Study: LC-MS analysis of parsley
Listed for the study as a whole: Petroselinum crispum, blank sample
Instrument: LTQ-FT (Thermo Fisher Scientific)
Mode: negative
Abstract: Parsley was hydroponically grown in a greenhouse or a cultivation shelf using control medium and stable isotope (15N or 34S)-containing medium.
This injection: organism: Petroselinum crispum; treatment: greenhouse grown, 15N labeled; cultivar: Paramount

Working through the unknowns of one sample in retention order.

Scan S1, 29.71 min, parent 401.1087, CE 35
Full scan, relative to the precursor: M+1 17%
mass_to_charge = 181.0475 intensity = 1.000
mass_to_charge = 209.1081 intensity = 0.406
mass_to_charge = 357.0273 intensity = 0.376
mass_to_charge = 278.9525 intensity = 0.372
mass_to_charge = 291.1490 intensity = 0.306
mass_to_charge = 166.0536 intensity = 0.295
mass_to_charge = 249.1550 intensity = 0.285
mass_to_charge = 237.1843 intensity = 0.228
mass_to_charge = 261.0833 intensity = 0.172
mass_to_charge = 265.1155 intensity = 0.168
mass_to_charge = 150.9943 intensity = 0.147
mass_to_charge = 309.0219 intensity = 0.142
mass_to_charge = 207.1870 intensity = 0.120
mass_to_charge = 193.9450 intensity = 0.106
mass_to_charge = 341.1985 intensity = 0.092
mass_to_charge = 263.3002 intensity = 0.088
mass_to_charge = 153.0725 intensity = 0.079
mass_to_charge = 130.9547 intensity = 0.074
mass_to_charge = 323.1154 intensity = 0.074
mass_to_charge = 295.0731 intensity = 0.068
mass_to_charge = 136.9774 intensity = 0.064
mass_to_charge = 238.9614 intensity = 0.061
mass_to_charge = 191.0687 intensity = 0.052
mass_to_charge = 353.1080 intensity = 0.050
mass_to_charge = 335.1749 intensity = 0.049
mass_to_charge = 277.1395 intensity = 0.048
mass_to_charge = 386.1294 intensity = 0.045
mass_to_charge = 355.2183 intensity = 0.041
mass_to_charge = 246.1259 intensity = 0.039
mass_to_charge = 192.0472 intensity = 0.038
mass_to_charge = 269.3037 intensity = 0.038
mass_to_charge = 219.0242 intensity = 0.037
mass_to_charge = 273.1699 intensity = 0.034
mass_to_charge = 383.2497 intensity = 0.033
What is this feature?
Tentative composition C17H21O11-. Much of the strong signal is not assigned to this ion.

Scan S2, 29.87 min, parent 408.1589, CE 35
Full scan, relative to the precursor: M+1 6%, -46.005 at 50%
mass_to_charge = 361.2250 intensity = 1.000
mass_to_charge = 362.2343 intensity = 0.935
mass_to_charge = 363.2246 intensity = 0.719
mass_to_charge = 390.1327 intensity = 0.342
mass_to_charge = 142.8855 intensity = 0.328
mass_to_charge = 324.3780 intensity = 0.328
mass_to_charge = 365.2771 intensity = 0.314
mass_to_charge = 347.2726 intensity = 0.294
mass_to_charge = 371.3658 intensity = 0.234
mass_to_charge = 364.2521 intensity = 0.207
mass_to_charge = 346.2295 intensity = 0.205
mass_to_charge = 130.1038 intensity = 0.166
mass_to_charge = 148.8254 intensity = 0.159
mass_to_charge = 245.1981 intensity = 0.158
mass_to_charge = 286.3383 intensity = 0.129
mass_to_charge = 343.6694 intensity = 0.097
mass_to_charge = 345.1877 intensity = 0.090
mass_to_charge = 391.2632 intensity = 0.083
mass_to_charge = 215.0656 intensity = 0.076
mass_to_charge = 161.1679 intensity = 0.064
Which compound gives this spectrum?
Tentative composition C17H27O11-. The selected precursor is its M+1 isotope peak.

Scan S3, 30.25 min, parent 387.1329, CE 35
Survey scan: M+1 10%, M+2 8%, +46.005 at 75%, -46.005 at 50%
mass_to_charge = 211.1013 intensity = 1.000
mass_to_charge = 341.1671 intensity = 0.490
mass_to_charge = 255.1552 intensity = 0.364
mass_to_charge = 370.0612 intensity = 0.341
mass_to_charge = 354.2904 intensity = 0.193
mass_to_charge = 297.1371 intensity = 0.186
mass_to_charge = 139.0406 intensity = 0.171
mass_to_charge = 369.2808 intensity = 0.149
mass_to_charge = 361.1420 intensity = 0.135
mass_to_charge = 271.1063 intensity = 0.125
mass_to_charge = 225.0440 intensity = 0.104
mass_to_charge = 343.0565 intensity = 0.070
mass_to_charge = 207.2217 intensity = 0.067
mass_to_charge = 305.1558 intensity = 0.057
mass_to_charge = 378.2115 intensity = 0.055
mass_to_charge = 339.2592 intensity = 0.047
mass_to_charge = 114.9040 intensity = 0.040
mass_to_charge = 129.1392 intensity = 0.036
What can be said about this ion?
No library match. No formula scored well. Precursor loses C6H8O6 to 211.1013.

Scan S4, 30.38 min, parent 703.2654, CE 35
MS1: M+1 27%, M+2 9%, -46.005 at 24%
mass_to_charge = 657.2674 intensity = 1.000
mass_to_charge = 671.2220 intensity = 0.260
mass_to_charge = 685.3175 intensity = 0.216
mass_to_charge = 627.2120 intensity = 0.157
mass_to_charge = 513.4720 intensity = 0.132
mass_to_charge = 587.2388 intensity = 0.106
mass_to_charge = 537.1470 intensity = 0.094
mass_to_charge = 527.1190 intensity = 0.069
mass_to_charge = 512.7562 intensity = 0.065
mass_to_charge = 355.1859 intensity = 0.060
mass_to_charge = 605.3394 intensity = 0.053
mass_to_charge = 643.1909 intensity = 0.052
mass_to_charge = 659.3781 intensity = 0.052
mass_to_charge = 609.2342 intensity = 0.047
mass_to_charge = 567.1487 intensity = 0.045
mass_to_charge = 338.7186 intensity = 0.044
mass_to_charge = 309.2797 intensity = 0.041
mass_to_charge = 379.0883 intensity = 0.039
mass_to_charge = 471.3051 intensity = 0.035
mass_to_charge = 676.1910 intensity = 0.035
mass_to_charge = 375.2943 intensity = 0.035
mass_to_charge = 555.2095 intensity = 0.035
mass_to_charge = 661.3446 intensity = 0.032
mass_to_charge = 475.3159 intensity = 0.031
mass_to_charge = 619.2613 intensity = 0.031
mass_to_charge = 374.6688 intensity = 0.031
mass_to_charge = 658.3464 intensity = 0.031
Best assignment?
Tentative composition C28H47O20-.

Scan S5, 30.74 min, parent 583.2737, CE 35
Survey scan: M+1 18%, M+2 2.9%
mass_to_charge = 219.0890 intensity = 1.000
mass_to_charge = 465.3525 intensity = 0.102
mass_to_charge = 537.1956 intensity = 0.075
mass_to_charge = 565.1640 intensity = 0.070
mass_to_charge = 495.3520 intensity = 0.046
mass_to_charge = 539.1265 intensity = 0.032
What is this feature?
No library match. Formula candidates: C23H44N4O11P- 0.44; C27H44N4O6PS- 0.22.

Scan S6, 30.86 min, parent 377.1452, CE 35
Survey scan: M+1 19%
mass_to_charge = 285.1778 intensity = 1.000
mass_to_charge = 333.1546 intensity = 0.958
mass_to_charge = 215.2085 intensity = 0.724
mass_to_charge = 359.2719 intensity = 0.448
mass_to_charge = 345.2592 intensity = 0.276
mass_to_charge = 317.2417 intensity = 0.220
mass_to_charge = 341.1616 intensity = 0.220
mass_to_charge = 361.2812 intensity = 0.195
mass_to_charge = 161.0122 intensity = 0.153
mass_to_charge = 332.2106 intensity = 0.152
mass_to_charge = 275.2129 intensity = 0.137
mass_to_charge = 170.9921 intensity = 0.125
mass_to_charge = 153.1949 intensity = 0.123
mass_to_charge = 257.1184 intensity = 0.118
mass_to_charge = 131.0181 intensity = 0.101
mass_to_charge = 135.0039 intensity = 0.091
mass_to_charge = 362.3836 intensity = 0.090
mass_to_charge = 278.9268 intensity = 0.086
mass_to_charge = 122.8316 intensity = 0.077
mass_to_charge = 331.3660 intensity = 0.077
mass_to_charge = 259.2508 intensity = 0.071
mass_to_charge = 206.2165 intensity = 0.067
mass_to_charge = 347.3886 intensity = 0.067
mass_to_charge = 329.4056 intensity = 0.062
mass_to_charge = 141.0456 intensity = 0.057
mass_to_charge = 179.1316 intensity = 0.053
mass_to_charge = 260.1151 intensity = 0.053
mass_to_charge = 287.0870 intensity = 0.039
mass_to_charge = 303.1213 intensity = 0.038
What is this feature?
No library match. No formula scored well. Precursor loses CO2 to 333.1546.

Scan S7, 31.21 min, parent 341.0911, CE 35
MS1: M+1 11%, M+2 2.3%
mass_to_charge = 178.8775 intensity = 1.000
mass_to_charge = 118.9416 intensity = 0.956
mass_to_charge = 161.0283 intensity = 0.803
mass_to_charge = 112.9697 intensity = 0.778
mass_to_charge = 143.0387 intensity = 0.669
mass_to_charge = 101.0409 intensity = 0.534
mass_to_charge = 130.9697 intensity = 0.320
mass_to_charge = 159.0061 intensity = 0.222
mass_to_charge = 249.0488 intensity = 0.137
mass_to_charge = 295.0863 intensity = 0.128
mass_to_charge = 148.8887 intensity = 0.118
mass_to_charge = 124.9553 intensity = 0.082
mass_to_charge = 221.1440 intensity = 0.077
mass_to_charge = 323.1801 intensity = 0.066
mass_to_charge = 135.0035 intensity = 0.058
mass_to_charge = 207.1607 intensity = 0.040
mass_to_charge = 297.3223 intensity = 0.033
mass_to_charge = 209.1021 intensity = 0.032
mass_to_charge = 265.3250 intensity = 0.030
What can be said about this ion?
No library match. No formula scored well. Precursor loses CH2O2 to 295.0863, C6H12O6 to 161.0283.

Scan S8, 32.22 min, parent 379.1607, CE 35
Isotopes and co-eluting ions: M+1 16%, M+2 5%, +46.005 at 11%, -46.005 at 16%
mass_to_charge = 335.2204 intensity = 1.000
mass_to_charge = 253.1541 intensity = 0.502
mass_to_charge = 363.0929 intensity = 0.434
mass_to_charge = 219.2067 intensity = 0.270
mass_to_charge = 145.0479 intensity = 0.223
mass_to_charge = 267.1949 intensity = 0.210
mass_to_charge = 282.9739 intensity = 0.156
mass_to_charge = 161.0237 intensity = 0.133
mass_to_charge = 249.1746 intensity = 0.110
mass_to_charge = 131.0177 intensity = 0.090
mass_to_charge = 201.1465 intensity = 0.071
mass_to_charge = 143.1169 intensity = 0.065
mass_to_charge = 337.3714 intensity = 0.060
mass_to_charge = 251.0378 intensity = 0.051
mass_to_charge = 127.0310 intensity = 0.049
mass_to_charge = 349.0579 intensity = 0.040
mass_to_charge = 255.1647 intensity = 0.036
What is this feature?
Tentative composition C16H27O10-. Much of the strong signal is not assigned to this ion.
